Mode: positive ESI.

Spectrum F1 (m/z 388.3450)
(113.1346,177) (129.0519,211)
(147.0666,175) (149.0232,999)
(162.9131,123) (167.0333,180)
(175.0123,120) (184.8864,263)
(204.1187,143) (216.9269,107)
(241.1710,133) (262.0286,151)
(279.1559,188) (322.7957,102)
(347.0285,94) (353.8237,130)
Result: Ion formula C22H46NO4+; adduct and structure open. A better scan would help confirm this. Much of the strong signal is not assigned to this ion. Eluted at 523 s.

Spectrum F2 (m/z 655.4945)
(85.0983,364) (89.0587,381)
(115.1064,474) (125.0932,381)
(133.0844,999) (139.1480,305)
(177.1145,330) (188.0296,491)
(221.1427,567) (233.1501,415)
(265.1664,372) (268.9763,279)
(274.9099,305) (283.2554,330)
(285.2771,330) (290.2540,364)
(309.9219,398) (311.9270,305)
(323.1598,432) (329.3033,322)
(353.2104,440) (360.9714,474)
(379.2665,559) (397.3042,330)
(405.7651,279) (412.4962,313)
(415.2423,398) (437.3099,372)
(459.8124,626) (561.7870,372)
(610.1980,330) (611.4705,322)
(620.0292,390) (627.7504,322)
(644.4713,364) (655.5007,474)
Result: Tentative composition C34H71O11+. A better scan would help confirm this. Much of the strong signal is not assigned to this ion. Eluted at 451 s.

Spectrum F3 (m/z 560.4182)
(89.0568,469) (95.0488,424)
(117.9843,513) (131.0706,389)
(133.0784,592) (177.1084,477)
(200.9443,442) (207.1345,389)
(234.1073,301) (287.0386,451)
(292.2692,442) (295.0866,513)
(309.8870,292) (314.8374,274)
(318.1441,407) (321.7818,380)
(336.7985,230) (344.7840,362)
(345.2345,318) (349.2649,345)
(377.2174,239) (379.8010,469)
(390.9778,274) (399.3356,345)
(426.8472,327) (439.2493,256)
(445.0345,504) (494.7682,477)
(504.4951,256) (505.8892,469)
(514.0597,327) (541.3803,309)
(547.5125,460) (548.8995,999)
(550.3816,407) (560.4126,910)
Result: Tentative composition C28H59NNaO8+. Another ion of the same compound would help confirm this. Eluted at 477 s.

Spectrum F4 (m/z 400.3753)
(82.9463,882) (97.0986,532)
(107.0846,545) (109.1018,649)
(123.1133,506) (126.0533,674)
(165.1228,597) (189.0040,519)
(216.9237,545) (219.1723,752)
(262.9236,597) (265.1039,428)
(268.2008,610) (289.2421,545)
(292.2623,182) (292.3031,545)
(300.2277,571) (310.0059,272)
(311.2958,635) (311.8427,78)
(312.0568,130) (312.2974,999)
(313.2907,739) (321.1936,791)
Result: Tentative composition C24H50NO3+. A better scan would help confirm this. Much of the strong signal is not assigned to this ion. Eluted at 435 s.

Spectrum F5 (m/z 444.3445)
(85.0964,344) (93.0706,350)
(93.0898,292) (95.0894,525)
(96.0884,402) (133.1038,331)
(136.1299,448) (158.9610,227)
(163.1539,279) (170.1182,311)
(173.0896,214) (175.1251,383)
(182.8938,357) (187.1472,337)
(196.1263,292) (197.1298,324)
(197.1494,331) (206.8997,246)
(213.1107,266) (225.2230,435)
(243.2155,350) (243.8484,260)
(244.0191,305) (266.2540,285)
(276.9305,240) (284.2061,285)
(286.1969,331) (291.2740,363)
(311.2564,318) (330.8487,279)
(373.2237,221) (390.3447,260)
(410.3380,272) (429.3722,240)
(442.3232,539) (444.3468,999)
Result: Small ions: 163.1539 C6H19N4O+, 93.0706 C7H9+. Formula: undetermined. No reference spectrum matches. Eluted at 487 s.

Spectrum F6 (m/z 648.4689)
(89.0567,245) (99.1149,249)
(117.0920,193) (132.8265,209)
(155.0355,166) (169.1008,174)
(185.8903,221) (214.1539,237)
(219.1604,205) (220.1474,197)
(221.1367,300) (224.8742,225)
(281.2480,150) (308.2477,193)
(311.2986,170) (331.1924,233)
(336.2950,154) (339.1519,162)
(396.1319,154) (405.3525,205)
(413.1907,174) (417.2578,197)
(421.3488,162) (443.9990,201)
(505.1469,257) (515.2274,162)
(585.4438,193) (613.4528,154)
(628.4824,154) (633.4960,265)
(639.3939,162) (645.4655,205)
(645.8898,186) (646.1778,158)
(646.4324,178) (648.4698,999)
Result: Tentative composition C32H67NNaO10+. Another ion of the same compound would help confirm this. Eluted at 472 s.

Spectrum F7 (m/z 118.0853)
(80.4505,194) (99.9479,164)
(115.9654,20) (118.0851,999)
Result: Ion formula C5H12NO2+; adduct and structure open. A better scan would help confirm this. Eluted at 433 s.

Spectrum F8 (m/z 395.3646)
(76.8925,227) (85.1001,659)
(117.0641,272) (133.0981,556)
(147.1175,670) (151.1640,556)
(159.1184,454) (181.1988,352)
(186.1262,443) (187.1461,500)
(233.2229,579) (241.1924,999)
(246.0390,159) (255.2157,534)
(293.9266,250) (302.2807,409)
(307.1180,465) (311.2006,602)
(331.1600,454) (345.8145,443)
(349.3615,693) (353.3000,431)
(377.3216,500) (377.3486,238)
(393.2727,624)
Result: Small ions: 147.1175 C11H15+, 85.1001 C6H13+. Formula: undetermined. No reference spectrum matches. Eluted at 445 s.

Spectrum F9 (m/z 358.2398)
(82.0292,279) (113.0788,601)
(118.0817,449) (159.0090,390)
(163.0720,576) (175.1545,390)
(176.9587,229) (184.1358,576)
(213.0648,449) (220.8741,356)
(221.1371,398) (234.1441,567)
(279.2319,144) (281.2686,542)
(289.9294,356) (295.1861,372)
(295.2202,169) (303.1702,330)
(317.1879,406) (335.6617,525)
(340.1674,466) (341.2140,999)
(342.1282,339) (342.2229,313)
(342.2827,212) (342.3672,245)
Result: Mass differences fit NH3 to 341.2140. Small ions: 82.0292 C4H4NO+. Formula: undetermined. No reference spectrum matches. Eluted at 402 s.

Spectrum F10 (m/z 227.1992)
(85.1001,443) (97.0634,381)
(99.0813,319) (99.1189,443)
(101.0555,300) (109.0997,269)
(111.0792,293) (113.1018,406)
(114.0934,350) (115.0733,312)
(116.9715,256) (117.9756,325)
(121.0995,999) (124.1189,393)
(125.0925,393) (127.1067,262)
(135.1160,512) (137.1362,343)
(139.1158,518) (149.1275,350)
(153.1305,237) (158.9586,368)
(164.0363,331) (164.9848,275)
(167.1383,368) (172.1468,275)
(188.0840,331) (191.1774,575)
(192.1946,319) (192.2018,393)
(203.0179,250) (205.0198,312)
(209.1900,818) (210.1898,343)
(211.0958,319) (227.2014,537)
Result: Tentative composition C14H27O2+. Much of the strong signal is not assigned to this ion. Eluted at 406 s.

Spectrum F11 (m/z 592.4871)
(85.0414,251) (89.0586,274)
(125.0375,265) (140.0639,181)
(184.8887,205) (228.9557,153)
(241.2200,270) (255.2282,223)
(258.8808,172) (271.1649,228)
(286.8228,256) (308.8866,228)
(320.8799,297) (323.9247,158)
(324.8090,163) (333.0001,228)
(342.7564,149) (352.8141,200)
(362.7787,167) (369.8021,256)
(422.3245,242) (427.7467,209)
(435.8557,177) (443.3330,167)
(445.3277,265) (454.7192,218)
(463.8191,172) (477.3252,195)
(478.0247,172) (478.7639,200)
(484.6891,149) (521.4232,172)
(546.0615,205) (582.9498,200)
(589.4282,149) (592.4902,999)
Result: Tentative composition C34H67NNaO5+. Another ion of the same compound would help confirm this. Much of the strong signal is not assigned to this ion. Eluted at 539 s.

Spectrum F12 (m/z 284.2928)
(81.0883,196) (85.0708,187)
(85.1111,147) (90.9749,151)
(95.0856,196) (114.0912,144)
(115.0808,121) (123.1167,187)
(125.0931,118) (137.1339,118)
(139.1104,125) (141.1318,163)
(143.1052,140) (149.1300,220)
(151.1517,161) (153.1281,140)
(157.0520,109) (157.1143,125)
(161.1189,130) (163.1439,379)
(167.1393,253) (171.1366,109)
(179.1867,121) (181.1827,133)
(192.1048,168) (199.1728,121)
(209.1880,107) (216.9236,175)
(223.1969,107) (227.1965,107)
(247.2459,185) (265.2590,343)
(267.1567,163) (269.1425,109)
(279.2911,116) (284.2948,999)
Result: Tentative composition C18H38NO+. A better scan would help confirm this. Much of the strong signal is not assigned to this ion. Eluted at 480 s.

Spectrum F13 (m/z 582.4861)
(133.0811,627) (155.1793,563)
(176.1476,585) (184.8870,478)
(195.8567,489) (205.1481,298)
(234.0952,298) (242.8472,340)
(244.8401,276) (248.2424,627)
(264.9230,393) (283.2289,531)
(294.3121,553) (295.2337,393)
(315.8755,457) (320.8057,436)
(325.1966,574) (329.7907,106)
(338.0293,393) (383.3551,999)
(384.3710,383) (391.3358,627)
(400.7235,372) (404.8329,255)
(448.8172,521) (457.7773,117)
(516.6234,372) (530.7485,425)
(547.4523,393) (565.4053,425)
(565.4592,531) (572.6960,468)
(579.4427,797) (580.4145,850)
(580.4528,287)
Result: Mass differences fit NH3 to 565.4592. Small ions: 155.1793 C11H23+. Formula: undetermined. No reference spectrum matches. Eluted at 502 s.

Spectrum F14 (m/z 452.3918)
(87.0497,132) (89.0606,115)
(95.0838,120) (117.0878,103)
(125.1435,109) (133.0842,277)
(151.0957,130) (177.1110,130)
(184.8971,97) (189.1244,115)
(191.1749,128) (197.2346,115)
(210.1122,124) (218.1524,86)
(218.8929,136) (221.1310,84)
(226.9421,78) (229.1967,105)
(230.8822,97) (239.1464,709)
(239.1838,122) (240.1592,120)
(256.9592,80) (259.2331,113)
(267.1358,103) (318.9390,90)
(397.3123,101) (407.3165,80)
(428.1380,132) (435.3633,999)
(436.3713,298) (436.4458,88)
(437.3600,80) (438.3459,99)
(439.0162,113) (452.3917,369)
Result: Ion formula C24H54NO6+; adduct and structure open. A better scan would help confirm this. Eluted at 456 s.

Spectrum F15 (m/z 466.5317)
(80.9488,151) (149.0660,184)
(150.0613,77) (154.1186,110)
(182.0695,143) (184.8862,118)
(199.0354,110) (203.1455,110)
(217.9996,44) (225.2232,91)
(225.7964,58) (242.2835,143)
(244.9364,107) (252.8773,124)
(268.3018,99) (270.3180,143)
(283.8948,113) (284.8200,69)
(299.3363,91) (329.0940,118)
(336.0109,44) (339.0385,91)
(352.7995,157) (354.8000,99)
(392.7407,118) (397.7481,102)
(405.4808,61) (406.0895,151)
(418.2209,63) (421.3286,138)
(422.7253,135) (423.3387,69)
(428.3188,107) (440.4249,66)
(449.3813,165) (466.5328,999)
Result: Tentative composition C32H68N+. A better scan would help confirm this. Much of the strong signal is not assigned to this ion. Eluted at 541 s.

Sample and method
Sample origin: Homo sapiens
MS platform: maXis
Time: week 0.5
Treatment: personal products before study
Method: C18 positive ESI, maXis Q-TOF
Material: skin swab, Arm
Clinical group: healthy
Title: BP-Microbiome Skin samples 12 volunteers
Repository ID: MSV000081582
